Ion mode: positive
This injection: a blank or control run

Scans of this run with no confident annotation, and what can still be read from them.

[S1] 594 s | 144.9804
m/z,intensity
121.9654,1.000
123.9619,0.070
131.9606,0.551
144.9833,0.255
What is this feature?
Reads as inorganic or metal-containing ion.

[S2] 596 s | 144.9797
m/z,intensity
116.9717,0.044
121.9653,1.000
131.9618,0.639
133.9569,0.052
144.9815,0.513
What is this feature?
Reads as inorganic or metal-containing ion.

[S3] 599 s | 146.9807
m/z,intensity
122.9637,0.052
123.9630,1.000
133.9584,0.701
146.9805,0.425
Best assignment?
Reads as inorganic or metal-containing ion.

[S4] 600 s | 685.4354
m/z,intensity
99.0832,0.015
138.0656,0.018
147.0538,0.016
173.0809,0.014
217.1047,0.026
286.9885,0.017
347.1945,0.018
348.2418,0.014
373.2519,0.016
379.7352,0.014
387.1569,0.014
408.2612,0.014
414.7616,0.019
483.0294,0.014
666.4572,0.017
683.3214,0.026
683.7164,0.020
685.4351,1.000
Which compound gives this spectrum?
The ion is C42H63NaO4P+. This ion alone may not settle the call.

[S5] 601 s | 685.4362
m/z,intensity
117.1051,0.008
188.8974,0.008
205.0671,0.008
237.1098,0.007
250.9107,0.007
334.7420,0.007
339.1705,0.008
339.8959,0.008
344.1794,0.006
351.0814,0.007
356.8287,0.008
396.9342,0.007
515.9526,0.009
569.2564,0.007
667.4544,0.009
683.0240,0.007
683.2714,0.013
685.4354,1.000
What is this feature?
The ion is C42H63NaO4P+. This ion alone may not settle the call.

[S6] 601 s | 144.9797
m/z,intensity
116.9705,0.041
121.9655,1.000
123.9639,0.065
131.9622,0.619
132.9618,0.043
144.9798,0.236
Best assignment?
Reads as inorganic or metal-containing ion.

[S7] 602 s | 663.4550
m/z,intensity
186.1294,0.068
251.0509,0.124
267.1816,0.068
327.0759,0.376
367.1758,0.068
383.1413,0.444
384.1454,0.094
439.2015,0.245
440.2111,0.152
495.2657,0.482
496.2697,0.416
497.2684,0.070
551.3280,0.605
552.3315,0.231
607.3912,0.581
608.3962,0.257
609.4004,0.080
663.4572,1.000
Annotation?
Mass differences fit C4H8 to 607.3912. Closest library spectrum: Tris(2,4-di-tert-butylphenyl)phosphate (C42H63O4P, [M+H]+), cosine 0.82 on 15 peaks; too weak to name it.

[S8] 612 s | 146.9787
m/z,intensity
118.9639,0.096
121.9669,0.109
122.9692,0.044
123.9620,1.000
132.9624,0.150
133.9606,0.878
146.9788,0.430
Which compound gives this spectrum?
Reads as inorganic or metal-containing ion.

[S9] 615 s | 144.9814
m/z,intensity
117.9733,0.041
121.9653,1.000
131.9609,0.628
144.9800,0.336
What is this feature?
Reads as inorganic or metal-containing ion.

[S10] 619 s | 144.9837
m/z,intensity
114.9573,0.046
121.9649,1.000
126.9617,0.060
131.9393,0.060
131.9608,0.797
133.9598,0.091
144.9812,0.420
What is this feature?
Reads as inorganic or metal-containing ion.

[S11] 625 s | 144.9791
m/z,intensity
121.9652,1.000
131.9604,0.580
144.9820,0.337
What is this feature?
Reads as inorganic or metal-containing ion.

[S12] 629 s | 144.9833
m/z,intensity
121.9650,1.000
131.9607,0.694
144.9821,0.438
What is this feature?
Reads as inorganic or metal-containing ion.

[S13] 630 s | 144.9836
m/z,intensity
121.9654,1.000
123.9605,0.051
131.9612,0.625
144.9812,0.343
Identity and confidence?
Reads as inorganic or metal-containing ion.
